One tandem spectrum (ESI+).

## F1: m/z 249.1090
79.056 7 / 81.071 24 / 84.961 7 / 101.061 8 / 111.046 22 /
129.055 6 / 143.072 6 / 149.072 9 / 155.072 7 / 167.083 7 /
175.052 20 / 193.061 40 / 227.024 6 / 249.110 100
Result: Best ion formula, uncertain: C12H18NaO4+. This scan alone may not settle the call. Eluted at 5.8 min.

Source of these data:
MS platform: Q Exactive
Preparation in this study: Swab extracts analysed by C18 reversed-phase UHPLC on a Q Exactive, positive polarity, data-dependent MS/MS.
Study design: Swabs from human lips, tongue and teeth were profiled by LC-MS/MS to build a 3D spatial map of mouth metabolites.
Method: C18 RP-UHPLC, Q Exactive, positive mode
Run type: standard
Dataset: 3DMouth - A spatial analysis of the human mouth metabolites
Keywords: Human, Swab, Mouth, Teeth
